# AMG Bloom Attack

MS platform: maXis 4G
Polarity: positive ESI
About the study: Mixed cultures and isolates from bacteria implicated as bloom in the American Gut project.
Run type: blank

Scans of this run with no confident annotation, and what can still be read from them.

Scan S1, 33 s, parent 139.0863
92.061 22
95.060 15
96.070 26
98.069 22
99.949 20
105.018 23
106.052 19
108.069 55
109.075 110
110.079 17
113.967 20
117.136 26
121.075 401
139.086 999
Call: Likely formula C7H10N2O ([M+H]+, ion C7H11N2O+). Confidence 0.90.
Chance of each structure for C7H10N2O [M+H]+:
23% 2-(3-methylpyrazin-2-yl)ethanol, Cc1nccnc1CCO
21% 2-(6-methylpyrazin-2-yl)ethanol, Cc1cncc(CCO)n1
5% 2-(5-methylpyrazin-2-yl)ethanol, Cc1cnc(CCO)cn1
3% 3-(2-methyl-1H-imidazol-5-yl)prop-2-en-1-ol, Cc1ncc(C=CCO)[nH]1
48% not listed
Peak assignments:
109.075 = C6H9N2+ (CH2O lost)
121.075 = C7H9N2+ (H2O lost)
139.086 = precursor

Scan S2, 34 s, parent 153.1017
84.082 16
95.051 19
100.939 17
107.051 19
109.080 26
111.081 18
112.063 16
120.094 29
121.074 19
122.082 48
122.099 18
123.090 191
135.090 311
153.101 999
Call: Likely formula C8H12N2O ([M+H]+, ion C8H13N2O+). This scan alone may not settle the call. Confidence 0.76.
Chance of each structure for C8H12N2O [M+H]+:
4% CCc1cncc(CCO)n1 (in silico)
3% Cc1cnc(CCO)c(C)n1 (in silico)
3% CCc1cnc(CCO)cn1 (in silico)
90% not listed
Peak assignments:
84.082 = C5H10N+ (C3H3NO lost)
111.081 = C7H11O+ (CH2N2 lost)
123.090 = C7H11N2+ (CH2O lost)
135.090 = C8H11N2+ (H2O lost)
153.101 = precursor

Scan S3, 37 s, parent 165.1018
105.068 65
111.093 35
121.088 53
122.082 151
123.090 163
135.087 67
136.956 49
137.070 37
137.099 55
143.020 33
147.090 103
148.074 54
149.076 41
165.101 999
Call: Likely formula C9H12N2O ([M+H]+, ion C9H13N2O+).

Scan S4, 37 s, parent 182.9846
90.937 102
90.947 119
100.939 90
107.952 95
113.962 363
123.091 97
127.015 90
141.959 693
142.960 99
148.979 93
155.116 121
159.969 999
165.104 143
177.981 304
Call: Reads as inorganic or metal-containing ion. Confidence 0.80.

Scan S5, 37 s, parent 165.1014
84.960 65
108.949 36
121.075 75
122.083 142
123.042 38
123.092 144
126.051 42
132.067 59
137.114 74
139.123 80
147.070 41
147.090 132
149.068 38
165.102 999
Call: Tentative composition C9H13N2O+. This scan alone may not settle the call.

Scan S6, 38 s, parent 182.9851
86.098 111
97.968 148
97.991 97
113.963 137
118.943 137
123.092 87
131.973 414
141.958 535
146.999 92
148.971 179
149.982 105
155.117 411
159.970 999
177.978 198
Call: Reads as inorganic or metal-containing ion. This scan alone may not settle the call. Confidence 0.78.

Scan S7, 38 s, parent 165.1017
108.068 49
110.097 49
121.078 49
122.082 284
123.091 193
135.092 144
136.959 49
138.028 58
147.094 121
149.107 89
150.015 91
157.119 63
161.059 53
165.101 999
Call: Tentative composition C9H13N2O+.

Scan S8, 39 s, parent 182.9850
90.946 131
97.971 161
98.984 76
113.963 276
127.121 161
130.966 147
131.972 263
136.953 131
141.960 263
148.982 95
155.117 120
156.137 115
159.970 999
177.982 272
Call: Reads as inorganic or metal-containing ion. This scan alone may not settle the call. Confidence 0.78.

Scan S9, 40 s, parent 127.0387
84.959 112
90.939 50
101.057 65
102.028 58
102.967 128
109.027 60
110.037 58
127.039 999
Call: Tentative composition C6H7O3+.

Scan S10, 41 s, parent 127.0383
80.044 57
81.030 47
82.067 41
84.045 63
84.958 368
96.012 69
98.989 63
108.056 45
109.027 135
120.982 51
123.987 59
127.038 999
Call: Tentative composition C6H7O3+. This scan alone may not settle the call.

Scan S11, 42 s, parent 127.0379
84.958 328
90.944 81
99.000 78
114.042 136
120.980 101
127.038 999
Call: Tentative composition C6H7O3+. This scan alone may not settle the call.

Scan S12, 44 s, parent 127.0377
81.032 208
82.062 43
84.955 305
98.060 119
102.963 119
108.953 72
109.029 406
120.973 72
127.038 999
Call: The ion is C6H7O3+. This scan alone may not settle the call.

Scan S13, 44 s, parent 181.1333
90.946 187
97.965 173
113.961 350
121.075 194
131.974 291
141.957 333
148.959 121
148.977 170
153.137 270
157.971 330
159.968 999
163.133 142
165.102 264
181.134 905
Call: Tentative composition C10H17N2O+. The call may need more than this one scan. Some main peaks are unassigned, so the spectrum may be mixed.

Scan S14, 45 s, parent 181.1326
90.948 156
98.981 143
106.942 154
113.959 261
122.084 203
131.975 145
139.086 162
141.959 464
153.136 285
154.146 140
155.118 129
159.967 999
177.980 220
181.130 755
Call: Mass differences fit CO to 153.136, C3H6 to 139.086.

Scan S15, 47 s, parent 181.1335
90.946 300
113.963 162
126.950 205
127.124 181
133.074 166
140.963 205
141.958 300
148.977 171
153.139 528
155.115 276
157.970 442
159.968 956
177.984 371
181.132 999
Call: Mass differences fit CO to 153.139. Low-mass fragments fit 153.139 C9H17N2+.

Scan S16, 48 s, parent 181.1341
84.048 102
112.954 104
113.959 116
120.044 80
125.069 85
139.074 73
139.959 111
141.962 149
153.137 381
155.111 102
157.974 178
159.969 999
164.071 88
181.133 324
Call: Tentative composition C10H17N2O+. The call may need more than this one scan. Some main peaks are unassigned, so the spectrum may be mixed.

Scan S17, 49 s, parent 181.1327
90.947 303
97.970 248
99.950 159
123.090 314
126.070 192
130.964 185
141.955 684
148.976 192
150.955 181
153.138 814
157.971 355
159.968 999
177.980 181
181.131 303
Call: Mass differences fit CO to 153.138. Low-mass fragments fit 153.138 C9H17N2+.

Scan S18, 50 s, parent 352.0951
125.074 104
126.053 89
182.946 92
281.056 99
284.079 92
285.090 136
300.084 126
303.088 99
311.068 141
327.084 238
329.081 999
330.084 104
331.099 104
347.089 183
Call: Not annotated.

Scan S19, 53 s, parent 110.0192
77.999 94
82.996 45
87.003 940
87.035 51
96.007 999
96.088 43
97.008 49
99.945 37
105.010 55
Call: Reads as magnesium adduct ion (MgC2H7O2Na+). Confidence 0.81.

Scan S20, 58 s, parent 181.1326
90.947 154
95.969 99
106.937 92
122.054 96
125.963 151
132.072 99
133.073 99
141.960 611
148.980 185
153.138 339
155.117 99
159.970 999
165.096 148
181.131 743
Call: Mass differences fit CO to 153.138.

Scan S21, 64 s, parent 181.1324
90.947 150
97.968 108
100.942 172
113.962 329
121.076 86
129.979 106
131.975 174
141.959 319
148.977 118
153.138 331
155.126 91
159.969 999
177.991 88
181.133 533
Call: Mass differences fit CO to 153.138.

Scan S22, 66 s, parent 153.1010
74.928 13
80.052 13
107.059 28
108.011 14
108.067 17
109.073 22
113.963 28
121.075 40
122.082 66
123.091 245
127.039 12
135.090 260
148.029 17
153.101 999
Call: Likely formula C8H12N2O ([M+H]+, ion C8H13N2O+). Class: Diazines. Confidence 0.89.
Chance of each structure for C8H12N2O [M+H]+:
14% 2-(3,6-dimethylpyrazin-2-yl)ethanol, Cc1cnc(C)c(CCO)n1
4% CCc1cncc(CCO)n1 (in silico)
3% Cc1cnc(CCO)c(C)n1 (in silico)
3% CCc1cnc(CCO)cn1 (in silico)
76% not listed
Peak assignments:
107.059 = C6H7N2+ (C2H6O lost)
121.075 = C7H9N2+ (CH4O lost)
123.091 = C7H11N2+ (CH2O lost)
135.090 = C8H11N2+ (H2O lost)
153.101 = precursor

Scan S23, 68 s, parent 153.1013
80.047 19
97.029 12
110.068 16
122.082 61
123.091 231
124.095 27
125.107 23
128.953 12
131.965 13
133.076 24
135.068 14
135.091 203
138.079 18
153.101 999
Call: Likely formula C8H12N2O ([M+H]+, ion C8H13N2O+). Class: Diazines. This scan alone may not settle the call. Confidence 0.93.
Chance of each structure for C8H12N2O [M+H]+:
18% 2-(3,6-dimethylpyrazin-2-yl)ethanol, Cc1cnc(C)c(CCO)n1
5% Cc1cnc(CCO)c(C)n1 (in silico)
3% 2-(5,6-dimethylpyrazin-2-yl)ethanol, Cc1ncc(CCO)nc1C
74% not listed
Peak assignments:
123.091 = C7H11N2+ (CH2O lost)
125.107 = C7H13N2+ (CO lost)
135.091 = C8H11N2+ (H2O lost)
153.101 = precursor

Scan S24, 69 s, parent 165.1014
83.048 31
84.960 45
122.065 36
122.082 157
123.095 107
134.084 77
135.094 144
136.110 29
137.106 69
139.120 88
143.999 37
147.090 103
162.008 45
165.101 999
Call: Tentative composition C9H13N2O+. This scan alone may not settle the call.

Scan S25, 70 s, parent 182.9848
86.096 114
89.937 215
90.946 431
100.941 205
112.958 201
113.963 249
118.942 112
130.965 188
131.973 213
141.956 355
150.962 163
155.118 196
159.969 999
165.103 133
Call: Reads as inorganic or metal-containing ion. Confidence 0.80.

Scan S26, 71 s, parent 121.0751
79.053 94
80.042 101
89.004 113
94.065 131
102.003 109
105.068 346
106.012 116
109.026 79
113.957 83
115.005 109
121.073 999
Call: Mass differences fit HCN to 94.065. Low-mass fragments fit 94.065 C6H8N+.

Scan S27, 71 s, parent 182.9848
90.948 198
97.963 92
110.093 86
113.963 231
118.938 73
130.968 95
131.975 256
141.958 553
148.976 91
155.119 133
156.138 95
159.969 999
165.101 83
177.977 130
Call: Reads as inorganic or metal-containing ion. Confidence 0.80.

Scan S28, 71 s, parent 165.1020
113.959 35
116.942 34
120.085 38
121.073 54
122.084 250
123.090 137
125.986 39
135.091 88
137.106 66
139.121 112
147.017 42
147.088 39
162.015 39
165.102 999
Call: Likely formula C9H12N2O ([M+H]+, ion C9H13N2O+).

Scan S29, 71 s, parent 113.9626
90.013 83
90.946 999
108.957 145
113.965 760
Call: Reads as inorganic or metal-containing ion. This scan alone may not settle the call. Confidence 0.59.
